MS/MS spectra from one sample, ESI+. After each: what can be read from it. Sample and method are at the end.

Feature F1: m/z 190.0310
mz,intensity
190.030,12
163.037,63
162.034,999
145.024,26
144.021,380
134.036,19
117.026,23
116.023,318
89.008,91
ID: Reads as calcium adduct ion (CaC6H13NOCl+). Confidence 0.62. Observed at 1.5 min.

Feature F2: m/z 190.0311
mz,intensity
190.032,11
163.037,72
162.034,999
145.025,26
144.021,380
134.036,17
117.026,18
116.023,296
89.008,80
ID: Reads as calcium adduct ion (CaC6H13NOCl+). Confidence 0.62. Observed at 1.5 min.

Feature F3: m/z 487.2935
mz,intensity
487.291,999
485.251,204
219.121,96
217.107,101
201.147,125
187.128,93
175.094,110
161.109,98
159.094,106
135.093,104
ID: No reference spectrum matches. No formula scored well. Observed at 3.6 min.

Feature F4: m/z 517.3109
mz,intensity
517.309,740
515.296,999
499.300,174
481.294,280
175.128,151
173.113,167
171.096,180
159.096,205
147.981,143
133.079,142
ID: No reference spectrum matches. No formula scored well. Neutral losses: H2O to 499.300. Observed at 3.7 min.

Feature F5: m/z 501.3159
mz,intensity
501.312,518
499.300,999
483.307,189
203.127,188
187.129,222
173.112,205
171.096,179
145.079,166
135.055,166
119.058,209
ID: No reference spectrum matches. No formula scored well. Observed at 3.8 min.

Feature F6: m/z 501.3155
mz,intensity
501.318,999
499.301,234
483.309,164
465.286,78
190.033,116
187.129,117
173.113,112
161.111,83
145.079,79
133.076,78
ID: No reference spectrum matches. No formula scored well. Low-mass fragments fit 133.076 C8H9N2+. Observed at 3.9 min.

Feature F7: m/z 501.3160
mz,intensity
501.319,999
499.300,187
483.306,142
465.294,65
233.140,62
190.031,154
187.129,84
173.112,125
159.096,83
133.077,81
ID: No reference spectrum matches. No formula scored well. Neutral losses: H2O to 483.306, 2 H2O to 465.294. Observed at 3.9 min.

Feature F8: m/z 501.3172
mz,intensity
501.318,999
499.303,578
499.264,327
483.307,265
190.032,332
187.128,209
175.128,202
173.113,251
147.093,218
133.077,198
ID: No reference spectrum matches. No formula scored well. Observed at 3.9 min.

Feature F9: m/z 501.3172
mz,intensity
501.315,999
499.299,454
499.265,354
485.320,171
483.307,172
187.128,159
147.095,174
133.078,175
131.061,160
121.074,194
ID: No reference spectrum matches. No formula scored well. Observed at 4.0 min.

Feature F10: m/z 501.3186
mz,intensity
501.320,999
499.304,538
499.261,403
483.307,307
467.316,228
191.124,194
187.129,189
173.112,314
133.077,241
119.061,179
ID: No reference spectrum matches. No formula scored well. Neutral losses: H2O to 483.307. Low-mass fragments fit 119.061 C7H7N2+. Observed at 4.0 min.

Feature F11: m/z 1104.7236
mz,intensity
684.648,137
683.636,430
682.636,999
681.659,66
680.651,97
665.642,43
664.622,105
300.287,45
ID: [M+H]+ of C54H106NO19P; a weak lead is MIPC-D (C24), CCCCCCCCCCCCCCCCCCCCCC(O)C(O)C(=O)NC(COP(=O)(O)OC1C(O)C(O)C(O)C(O)C1OC1OC(CO)C(O)C(O)C1O)C(O)C(O)CCCCCCCCCCCCCC or something close to it. Confidence 0.52. Observed at 5.2 min.
Structure candidates for C54H106NO19P [M+H]+, most likely first: MIPC-D (C24), CCCCCCCCCCCCCCCCCCCCCC(O)C(O)C(=O)NC(COP(=O)(O)OC1C(O)C(O)C(O)C(O)C1OC1OC(CO)C(O)C(O)C1O)C(O)C(O)CCCCCCCCCCCCCC (16%); none of these (84%)
Peaks: 664.622 C42H82NO4+; 682.636 C42H84NO5+

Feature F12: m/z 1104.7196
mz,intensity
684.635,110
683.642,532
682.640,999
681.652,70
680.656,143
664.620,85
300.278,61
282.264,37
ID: [M+H]+ of C54H106NO19P; a weak lead is MIPC-D (C24), CCCCCCCCCCCCCCCCCCCCCC(O)C(O)C(=O)NC(COP(=O)(O)OC1C(O)C(O)C(O)C(O)C1OC1OC(CO)C(O)C(O)C1O)C(O)C(O)CCCCCCCCCCCCCC or something close to it. Confidence 0.52. Observed at 5.4 min.
Structure candidates for C54H106NO19P [M+H]+, most likely first: MIPC-D (C24), CCCCCCCCCCCCCCCCCCCCCC(O)C(O)C(=O)NC(COP(=O)(O)OC1C(O)C(O)C(O)C(O)C1OC1OC(CO)C(O)C(O)C1O)C(O)C(O)CCCCCCCCCCCCCC (16%); none of these (84%)
Peaks: 680.656 C43H86NO4+

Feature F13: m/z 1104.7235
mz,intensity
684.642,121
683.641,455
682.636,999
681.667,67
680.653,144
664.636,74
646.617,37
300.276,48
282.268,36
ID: [M+H]+ of C54H106NO19P; a weak lead is MIPC-D (C24), CCCCCCCCCCCCCCCCCCCCCC(O)C(O)C(=O)NC(COP(=O)(O)OC1C(O)C(O)C(O)C(O)C1OC1OC(CO)C(O)C(O)C1O)C(O)C(O)CCCCCCCCCCCCCC or something close to it. Confidence 0.52. Observed at 5.5 min.
Structure candidates for C54H106NO19P [M+H]+, most likely first: MIPC-D (C24), CCCCCCCCCCCCCCCCCCCCCC(O)C(O)C(=O)NC(COP(=O)(O)OC1C(O)C(O)C(O)C(O)C1OC1OC(CO)C(O)C(O)C1O)C(O)C(O)CCCCCCCCCCCCCC (16%); none of these (84%)
Peaks: 680.653 C43H86NO4+; 682.636 C42H84NO5+

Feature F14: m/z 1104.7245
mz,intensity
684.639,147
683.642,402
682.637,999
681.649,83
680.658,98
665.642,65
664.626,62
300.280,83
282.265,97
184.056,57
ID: [M+H]+ of C54H106NO19P; a weak lead is MIPC-D (C24), CCCCCCCCCCCCCCCCCCCCCC(O)C(O)C(=O)NC(COP(=O)(O)OC1C(O)C(O)C(O)C(O)C1OC1OC(CO)C(O)C(O)C1O)C(O)C(O)CCCCCCCCCCCCCC or something close to it. Confidence 0.52. Observed at 5.5 min.
Structure candidates for C54H106NO19P [M+H]+, most likely first: MIPC-D (C24), CCCCCCCCCCCCCCCCCCCCCC(O)C(O)C(=O)NC(COP(=O)(O)OC1C(O)C(O)C(O)C(O)C1OC1OC(CO)C(O)C(O)C1O)C(O)C(O)CCCCCCCCCCCCCC (16%); none of these (84%)

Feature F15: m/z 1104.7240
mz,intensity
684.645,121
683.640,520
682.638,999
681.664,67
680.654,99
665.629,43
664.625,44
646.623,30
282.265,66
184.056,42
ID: [M+H]+ of C54H106NO19P; a weak lead is MIPC-D (C24), CCCCCCCCCCCCCCCCCCCCCC(O)C(O)C(=O)NC(COP(=O)(O)OC1C(O)C(O)C(O)C(O)C1OC1OC(CO)C(O)C(O)C1O)C(O)C(O)CCCCCCCCCCCCCC or something close to it. Confidence 0.52. Observed at 6.1 min.
Structure candidates for C54H106NO19P [M+H]+, most likely first: MIPC-D (C24), CCCCCCCCCCCCCCCCCCCCCC(O)C(O)C(=O)NC(COP(=O)(O)OC1C(O)C(O)C(O)C(O)C1OC1OC(CO)C(O)C(O)C1O)C(O)C(O)CCCCCCCCCCCCCC (16%); none of these (84%)
Peaks: 664.625 C42H82NO4+; 680.654 C43H86NO4+

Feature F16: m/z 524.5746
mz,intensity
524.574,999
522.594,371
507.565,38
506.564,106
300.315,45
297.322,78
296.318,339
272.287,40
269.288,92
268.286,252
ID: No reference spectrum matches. No formula scored well. Neutral losses: H2O to 506.564. Observed at 6.4 min.

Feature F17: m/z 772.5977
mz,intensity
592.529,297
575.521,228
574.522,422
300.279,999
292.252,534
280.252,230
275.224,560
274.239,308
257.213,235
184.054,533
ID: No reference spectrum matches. No formula scored well. Observed at 6.8 min.

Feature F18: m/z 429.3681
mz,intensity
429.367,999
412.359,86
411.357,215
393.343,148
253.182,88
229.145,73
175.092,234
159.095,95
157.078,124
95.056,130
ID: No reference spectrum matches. No formula scored well. Neutral losses: H2O to 411.357. Observed at 6.9 min.

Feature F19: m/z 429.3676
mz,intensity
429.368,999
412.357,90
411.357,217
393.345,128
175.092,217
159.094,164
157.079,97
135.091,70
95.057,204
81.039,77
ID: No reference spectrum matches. No formula scored well. Neutral losses: 2 H2O to 393.345. Observed at 7.0 min.

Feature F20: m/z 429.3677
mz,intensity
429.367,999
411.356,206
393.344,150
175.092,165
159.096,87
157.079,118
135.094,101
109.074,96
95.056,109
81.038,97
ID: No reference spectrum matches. No formula scored well. Neutral losses: H2O to 411.356. Observed at 7.0 min.

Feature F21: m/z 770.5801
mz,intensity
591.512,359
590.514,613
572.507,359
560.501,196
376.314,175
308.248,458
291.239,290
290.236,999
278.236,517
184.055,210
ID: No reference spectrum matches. No formula scored well. Neutral losses: C6H12O6 to 590.514. Observed at 7.0 min.

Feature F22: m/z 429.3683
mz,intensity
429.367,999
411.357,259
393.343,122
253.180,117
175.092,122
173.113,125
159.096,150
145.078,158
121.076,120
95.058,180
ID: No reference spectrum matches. No formula scored well. Neutral losses: H2O to 411.357. Low-mass fragments fit 121.076 C7H9N2+. Observed at 7.0 min.

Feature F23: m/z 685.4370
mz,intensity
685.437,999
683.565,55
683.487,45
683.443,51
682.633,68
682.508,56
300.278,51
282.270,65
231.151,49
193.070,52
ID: Composition C42H63NaO4P+; not identified further. Another ion of the same compound would help confirm this. Observed at 7.2 min.

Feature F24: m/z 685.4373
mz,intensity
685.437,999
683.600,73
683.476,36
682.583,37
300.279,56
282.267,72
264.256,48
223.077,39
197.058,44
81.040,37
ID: Composition C42H63NaO4P+; not identified further. Another ion of the same compound would help confirm this. Observed at 7.2 min.

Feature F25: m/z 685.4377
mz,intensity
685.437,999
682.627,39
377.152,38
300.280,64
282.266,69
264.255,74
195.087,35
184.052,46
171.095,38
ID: Composition C42H63NaO4P+; not identified further. Another ion of the same compound would help confirm this. Observed at 7.2 min.

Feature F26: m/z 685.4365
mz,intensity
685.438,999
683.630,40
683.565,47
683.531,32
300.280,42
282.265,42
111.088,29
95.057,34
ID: Composition C42H63NaO4P+; not identified further. Another ion of the same compound would help confirm this. Observed at 7.2 min.

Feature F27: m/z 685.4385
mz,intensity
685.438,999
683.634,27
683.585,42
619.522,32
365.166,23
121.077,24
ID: Composition C42H63NaO4P+; not identified further. Another ion of the same compound would help confirm this. Observed at 8.3 min.

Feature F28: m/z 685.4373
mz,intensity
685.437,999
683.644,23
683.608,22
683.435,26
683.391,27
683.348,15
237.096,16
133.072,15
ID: Composition C42H63NaO4P+; not identified further. Another ion of the same compound would help confirm this. Observed at 8.3 min.

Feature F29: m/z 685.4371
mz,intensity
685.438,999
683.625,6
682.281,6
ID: Composition C42H63NaO4P+; not identified further. Another ion of the same compound would help confirm this. Observed at 8.3 min.

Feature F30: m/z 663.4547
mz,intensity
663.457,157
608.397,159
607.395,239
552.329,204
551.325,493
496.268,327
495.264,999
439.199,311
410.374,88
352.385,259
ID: Composition C42H64O4P+; not identified further. This scan alone may not settle the call. Observed at 8.4 min.

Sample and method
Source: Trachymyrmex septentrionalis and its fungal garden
Mass spectrometer: impact HD
Extract: dichloromethane:methanol 2:1
Chamber: top
Material: fungus garden
Latitude and longitude as deposited: 34.92 N, 79.35 W
Data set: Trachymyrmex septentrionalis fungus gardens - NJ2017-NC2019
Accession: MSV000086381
